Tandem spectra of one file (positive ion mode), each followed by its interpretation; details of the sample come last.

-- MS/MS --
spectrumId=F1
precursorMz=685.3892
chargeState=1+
81.071 = 15 [C6H9+]
95.086 = 9 [C7H11+]
119.086 = 7 [C9H11+]
163.074 = 7 [C8H12NaO2+]
371.219 = 10 [C21H32NaO4+]
383.219 = 16 [C22H32NaO4+]
441.261 = 10 [C25H38NaO5+]
453.225 = 13 [C25H34NaO6+]
471.235 = 14 [C25H36NaO7+]
485.253 = 24 [C26H38NaO7+]
503.260 = 42
521.323 = 9 [C31H46NaO5+]
591.364 = 8
597.370 = 12
635.355 = 41
653.368 = 65 [C36H54NaO9+]
667.381 = 29
685.397 = 100 [C37H58NaO10+ precursor]
-> Ion C37H58NaO10+, likely [M+Na]+ of C37H58O10; structure open. (p = 0.80). RT 732 s.

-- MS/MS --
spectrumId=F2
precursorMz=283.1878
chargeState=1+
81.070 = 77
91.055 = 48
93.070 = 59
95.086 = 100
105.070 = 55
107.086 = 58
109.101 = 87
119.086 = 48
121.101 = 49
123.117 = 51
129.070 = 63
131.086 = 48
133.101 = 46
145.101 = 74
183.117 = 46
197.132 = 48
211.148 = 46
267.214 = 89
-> Fragments with one fitting formula: 81.070 C6H9+. RT 735 s.

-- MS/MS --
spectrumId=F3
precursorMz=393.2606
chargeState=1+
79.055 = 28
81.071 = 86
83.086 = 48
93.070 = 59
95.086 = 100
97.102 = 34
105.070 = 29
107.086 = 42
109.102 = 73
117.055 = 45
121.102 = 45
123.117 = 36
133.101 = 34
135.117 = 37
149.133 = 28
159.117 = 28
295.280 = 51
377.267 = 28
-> Fragments with one fitting formula: 159.117 C12H15+, 149.133 C11H17+, 135.117 C10H15+, 133.101 C10H13+, 123.117 C9H15+, 121.102 C9H13+, 117.055 C5H9O3+, 109.102 C8H13+, 107.086 C8H11+, 105.070 C8H9+, 97.102 C7H13+, 95.086 C7H11+, 93.070 C7H9+, 83.086 C6H11+, 81.071 C6H9+, 79.055 C6H7+. RT 739 s.

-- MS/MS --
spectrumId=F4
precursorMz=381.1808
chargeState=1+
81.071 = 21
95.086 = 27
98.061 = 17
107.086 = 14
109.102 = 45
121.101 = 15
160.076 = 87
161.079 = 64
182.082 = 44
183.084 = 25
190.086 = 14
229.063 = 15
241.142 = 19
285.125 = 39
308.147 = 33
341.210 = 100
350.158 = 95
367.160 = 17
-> Ion formula probably C22H25N2O4+. RT 746 s.

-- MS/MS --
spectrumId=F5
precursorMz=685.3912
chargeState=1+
83.050 = 12 [C5H7O+]
95.086 = 11 [C7H11+]
107.086 = 11 [C8H11+]
109.102 = 10 [C8H13+]
181.026 = 10 [C10H6NaO2+]
383.218 = 17
389.146 = 19 [C17H25O10+]
409.234 = 15
415.246 = 15 [C23H36NaO5+]
453.223 = 17
471.235 = 18 [C25H36NaO7+]
485.252 = 31 [C26H38NaO7+]
503.262 = 34 [C26H40NaO8+]
565.311 = 10
597.377 = 27 [C34H54NaO7+]
635.354 = 39
653.366 = 100 [C36H54NaO9+]
667.386 = 28
-> Ion C37H58NaO10+, likely [M+Na]+ of C37H58O10; structure open. (p = 0.80). RT 752 s.

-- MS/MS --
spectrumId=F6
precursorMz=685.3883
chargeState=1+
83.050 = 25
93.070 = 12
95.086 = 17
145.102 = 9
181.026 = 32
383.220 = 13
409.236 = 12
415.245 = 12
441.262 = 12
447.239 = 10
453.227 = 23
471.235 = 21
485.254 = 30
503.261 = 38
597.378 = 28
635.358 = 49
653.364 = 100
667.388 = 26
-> Mass differences fit CH4O to 653.364. Fragments with one fitting formula: 145.102 C11H13+, 93.070 C7H9+. RT 753 s.

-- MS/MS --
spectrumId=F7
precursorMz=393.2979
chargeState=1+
71.086 = 4 [C5H11+]
81.071 = 9 [C6H9+]
83.086 = 4 [C6H11+]
93.071 = 2 [C7H9+]
95.086 = 9 [C7H11+]
97.102 = 2 [C7H13+]
98.985 = 4
107.086 = 3 [C8H11+]
109.102 = 19 [C8H13+]
119.086 = 2 [C9H11+]
121.102 = 3 [C9H13+]
123.117 = 4 [C9H15+]
133.102 = 3 [C10H13+]
155.010 = 12
309.123 = 3
335.256 = 7 [C19H36NaO3+]
375.290 = 3
393.300 = 100 [C22H42NaO4+ precursor]
-> Ion formula probably C22H42NaO4+. (p = 0.59). RT 756 s.

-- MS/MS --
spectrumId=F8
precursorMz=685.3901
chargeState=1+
83.050 = 11 [C5H7O+]
95.086 = 11 [C7H11+]
109.102 = 11 [C8H13+]
119.050 = 14 [C8H7O+]
383.222 = 15 [C24H31O4+]
409.233 = 14
415.243 = 12
441.258 = 13
453.226 = 12 [C25H34NaO6+]
471.234 = 27
485.248 = 35
503.263 = 57 [C26H40NaO8+]
565.307 = 14
583.323 = 14
597.368 = 23
635.357 = 50
653.365 = 100 [C36H54NaO9+]
667.376 = 26
-> Ion C37H58NaO10+, likely [M+Na]+ of C37H58O10; structure open. (p = 0.79). RT 756 s.

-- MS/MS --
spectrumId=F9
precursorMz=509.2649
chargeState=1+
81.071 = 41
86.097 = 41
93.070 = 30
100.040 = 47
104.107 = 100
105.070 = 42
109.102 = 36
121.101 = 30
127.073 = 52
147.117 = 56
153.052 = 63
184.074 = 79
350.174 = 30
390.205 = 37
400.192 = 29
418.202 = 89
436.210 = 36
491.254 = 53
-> Mass differences fit C3H9NO2 to 418.202. Fragments with one fitting formula: 147.117 C11H15+, 121.101 C9H13+, 109.102 C8H13+, 105.070 C8H9+, 104.107 C5H14NO+, 100.040 C4H6NO2+, 93.070 C7H9+, 86.097 C5H12N+, 81.071 C6H9+. Possible markers: 104.107 (choline). RT 762 s.

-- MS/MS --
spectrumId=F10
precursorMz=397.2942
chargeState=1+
71.086 = 65 [C5H11+]
72.090 = 16
89.060 = 82
90.064 = 14
91.055 = 14 [C7H7+]
93.070 = 30 [C7H9+]
95.086 = 17 [C7H11+]
109.102 = 12 [C8H13+]
119.086 = 45 [C9H11+]
120.089 = 24
121.065 = 100 [C8H9O+]
122.068 = 57
133.086 = 28
165.091 = 45 [C10H13O2+]
166.095 = 28
271.154 = 44 [C14H23O5+]
272.157 = 61
357.148 = 29
-> [M+H]+ of C23H40O5; a weak lead is nonoxynol 4, CCCCCCCCCc1ccc(OCCOCCOCCOCCO)cc1 or something close to it. (p = 0.50). RT 768 s.
Structure candidates for C23H40O5 [M+H]+, most likely first: nonoxynol 4, CCCCCCCCCc1ccc(OCCOCCOCCOCCO)cc1 (28%) | CCCCCCC(C)(C)c1ccc(OCCOCCOCCOCCO)cc1 (9%) | not listed (63%)

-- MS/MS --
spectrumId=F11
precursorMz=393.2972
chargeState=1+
79.055 = 22 [C6H7+]
81.070 = 78 [C6H9+]
83.086 = 47 [C6H11+]
93.070 = 26 [C7H9+]
95.086 = 100 [C7H11+]
97.102 = 34 [C7H13+]
105.070 = 27 [C8H9+]
107.086 = 37 [C8H11+]
109.101 = 77 [C8H13+]
111.117 = 22 [C8H15+]
119.086 = 27 [C9H11+]
121.102 = 42 [C9H13+]
123.081 = 20 [C8H11O+]
123.117 = 50 [C9H15+]
127.073 = 99 [C5H12NaO2+]
135.117 = 23 [C10H15+]
145.101 = 27 [C11H13+]
159.117 = 20 [C12H15+]
-> Ion formula probably C22H42NaO4+. (p = 0.59). RT 772 s.

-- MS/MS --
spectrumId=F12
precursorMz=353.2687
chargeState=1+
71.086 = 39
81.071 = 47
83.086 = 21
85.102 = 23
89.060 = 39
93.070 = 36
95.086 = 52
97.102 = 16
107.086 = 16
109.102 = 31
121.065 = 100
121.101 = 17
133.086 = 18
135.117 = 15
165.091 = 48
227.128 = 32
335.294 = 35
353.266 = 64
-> Fragments with one fitting formula: 135.117 C10H15+, 133.086 C6H13O3+, 121.101 C9H13+, 121.065 C8H9O+, 109.102 C8H13+, 107.086 C8H11+, 97.102 C7H13+, 95.086 C7H11+, 93.070 C7H9+, 89.060 C4H9O2+, 85.102 C6H13+, 83.086 C6H11+, 81.071 C6H9+. Possible markers: 133.086 (polyethylene glycol unit), 89.060 (polyethylene glycol unit). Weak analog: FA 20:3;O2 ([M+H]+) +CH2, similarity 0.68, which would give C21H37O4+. RT 773 s.

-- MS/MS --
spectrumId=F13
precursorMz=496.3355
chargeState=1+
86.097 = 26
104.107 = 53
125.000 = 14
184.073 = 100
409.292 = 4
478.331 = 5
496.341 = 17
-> Fragments with one fitting formula: 104.107 C5H14NO+, 86.097 C5H12N+. Possible markers: 104.107 (choline). RT 773 s.

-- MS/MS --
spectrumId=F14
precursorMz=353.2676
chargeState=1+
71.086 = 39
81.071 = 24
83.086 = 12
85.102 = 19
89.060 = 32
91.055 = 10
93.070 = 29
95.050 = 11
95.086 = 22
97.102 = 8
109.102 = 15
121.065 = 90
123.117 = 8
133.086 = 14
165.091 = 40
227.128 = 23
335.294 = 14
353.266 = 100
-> Fragments with one fitting formula: 133.086 C6H13O3+, 123.117 C9H15+, 121.065 C8H9O+, 109.102 C8H13+, 97.102 C7H13+, 95.086 C7H11+, 95.050 C6H7O+, 93.070 C7H9+, 91.055 C7H7+, 89.060 C4H9O2+, 85.102 C6H13+, 83.086 C6H11+, 81.071 C6H9+. Possible markers: 133.086 (polyethylene glycol unit), 89.060 (polyethylene glycol unit). RT 774 s.

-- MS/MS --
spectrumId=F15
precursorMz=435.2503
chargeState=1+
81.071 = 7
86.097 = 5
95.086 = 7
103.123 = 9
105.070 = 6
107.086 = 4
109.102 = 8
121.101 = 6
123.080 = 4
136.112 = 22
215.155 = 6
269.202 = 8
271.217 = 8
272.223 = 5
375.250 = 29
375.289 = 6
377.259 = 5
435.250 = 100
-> Fragments with one fitting formula: 136.112 C9H14N+, 123.080 C8H11O+, 121.101 C9H13+, 109.102 C8H13+, 107.086 C8H11+, 105.070 C8H9+, 103.123 C5H15N2+, 95.086 C7H11+, 86.097 C5H12N+. Possible markers: 86.097 (leucine or isoleucine immonium). RT 779 s.

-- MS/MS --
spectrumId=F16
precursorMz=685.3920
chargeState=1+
81.070 = 9 [C6H9+]
83.050 = 9 [C5H7O+]
109.102 = 9 [C8H13+]
127.073 = 7 [C5H12NaO2+]
357.203 = 8
409.234 = 12
425.229 = 7
453.224 = 13 [C25H34NaO6+]
471.236 = 21 [C25H36NaO7+]
485.247 = 12
503.262 = 24 [C26H40NaO8+]
566.213 = 8
583.321 = 8
597.372 = 15
622.278 = 28
635.355 = 34
653.365 = 100 [C36H54NaO9+]
685.395 = 68 [C37H58NaO10+ precursor]
-> Ion C37H58NaO10+, likely [M+Na]+ of C37H58O10; structure open. A better scan would help confirm this. (p = 0.77). RT 781 s.

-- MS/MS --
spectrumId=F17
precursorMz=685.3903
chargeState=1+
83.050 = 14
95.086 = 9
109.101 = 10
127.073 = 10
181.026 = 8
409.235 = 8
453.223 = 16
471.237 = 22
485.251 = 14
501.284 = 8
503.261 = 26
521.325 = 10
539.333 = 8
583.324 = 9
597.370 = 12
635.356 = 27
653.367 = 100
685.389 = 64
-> Mass differences fit CH4O to 653.367. Fragments with one fitting formula: 109.101 C8H13+, 95.086 C7H11+, 83.050 C5H7O+. RT 783 s.

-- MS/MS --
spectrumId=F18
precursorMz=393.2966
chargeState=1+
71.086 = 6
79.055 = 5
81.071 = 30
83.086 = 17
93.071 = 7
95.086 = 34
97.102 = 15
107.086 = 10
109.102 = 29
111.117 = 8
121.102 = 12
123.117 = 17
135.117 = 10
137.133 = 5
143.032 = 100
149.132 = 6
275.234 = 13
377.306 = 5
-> Fragments with one fitting formula: 149.132 C11H17+, 137.133 C10H17+, 135.117 C10H15+, 123.117 C9H15+, 121.102 C9H13+, 111.117 C8H15+, 109.102 C8H13+, 107.086 C8H11+, 97.102 C7H13+, 95.086 C7H11+, 81.071 C6H9+, 79.055 C6H7+. RT 784 s.

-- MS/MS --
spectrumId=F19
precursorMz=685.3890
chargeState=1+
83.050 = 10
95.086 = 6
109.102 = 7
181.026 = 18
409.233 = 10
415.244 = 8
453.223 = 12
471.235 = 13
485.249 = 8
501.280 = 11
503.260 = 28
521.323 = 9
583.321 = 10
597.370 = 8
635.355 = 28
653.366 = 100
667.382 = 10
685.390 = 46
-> Mass differences fit CH4O to 653.366. Fragments with one fitting formula: 109.102 C8H13+, 83.050 C5H7O+. RT 786 s.

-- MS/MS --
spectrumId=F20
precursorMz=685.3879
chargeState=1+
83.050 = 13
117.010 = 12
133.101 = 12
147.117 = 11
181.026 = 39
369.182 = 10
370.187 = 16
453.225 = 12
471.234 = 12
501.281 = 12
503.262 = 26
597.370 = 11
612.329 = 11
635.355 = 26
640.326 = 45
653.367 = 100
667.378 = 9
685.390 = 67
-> Fragments with one fitting formula: 147.117 C11H15+, 133.101 C10H13+, 83.050 C5H7O+. RT 787 s.

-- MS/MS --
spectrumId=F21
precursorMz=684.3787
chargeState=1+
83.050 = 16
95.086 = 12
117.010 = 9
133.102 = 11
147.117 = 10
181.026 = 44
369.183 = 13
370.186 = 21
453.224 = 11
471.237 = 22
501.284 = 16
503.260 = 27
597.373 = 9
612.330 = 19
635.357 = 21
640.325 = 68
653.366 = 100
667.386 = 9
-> Fragments with one fitting formula: 147.117 C11H15+, 133.102 C10H13+, 95.086 C7H11+. RT 792 s.

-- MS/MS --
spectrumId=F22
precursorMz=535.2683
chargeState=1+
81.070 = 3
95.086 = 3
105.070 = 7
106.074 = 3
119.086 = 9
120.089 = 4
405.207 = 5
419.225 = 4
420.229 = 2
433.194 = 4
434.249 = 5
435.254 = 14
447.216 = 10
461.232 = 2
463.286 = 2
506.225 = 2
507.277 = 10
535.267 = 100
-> Fragments with one fitting formula: 119.086 C9H11+, 105.070 C8H9+, 95.086 C7H11+, 81.070 C6H9+. RT 793 s.

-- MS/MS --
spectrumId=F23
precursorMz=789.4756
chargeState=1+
71.086 = 37 [C5H11+]
79.055 = 17 [C6H7+]
81.070 = 34 [C6H9+]
85.102 = 31 [C6H13+]
89.060 = 100
95.086 = 35 [C7H11+]
107.086 = 26 [C8H11+]
109.102 = 29 [C8H13+]
121.101 = 18 [C9H13+]
133.086 = 61
134.089 = 21
157.826 = 17
169.103 = 17
331.121 = 18
451.370 = 17
614.376 = 21
747.488 = 27
773.470 = 38
-> [M+Na]+ of C42H70O12; a weak lead is COC1CC(CC2CCC(C)C(C(C)C(=O)O)O2)OC2(OC(C)(C3CCC(C)(C4OC(C5OC(O)(COC(C)=O)C(C)CC5C)CC4C)O3)CC2C)C1C or something close to it. This ion alone may not settle the call. (p = 0.51). RT 794 s.

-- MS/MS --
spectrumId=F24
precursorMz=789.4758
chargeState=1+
71.086 = 38 [C5H11+]
81.070 = 36 [C6H9+]
85.102 = 30 [C6H13+]
89.060 = 93
93.070 = 21 [C7H9+]
95.086 = 35 [C7H11+]
107.086 = 20 [C8H11+]
109.101 = 20 [C8H13+]
121.101 = 23 [C9H13+]
133.086 = 100
237.110 = 34 [C11H18NaO4+]
238.114 = 26
266.173 = 23
469.017 = 18
498.980 = 19
545.331 = 22 [C26H50NaO10+]
747.492 = 22
773.462 = 47
-> [M+Na]+ of C42H70O12; a weak lead is COC1CC(CC2CCC(C)C(C(C)C(=O)O)O2)OC2(OC(C)(C3CCC(C)(C4OC(C5OC(O)(COC(C)=O)C(C)CC5C)CC4C)O3)CC2C)C1C or something close to it. This ion alone may not settle the call. (p = 0.51). RT 794 s.

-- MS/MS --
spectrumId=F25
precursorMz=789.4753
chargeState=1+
71.086 = 16 [C5H11+]
79.055 = 15 [C6H7+]
81.071 = 18 [C6H9+]
85.102 = 19 [C6H13+]
89.060 = 100
93.071 = 17 [C7H9+]
95.086 = 23 [C7H11+]
105.070 = 19 [C8H9+]
109.102 = 19 [C8H13+]
119.086 = 17 [C9H11+]
133.086 = 57
133.102 = 16 [C10H13+]
134.089 = 14
237.110 = 20 [C11H18NaO4+]
252.158 = 14
266.174 = 15
747.489 = 26
773.474 = 15
-> [M+Na]+ of C42H70O12; a weak lead is COC1CC(CC2CCC(C)C(C(C)C(=O)O)O2)OC2(OC(C)(C3CCC(C)(C4OC(C5OC(O)(COC(C)=O)C(C)CC5C)CC4C)O3)CC2C)C1C or something close to it. This ion alone may not settle the call. (p = 0.52). RT 797 s.

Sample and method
Source given for the study: Streptomyces
Instrument: Q Exactive
Extract: methanol
Title: Comparative genomics metabolomics analysis of Streptomyces species
Repository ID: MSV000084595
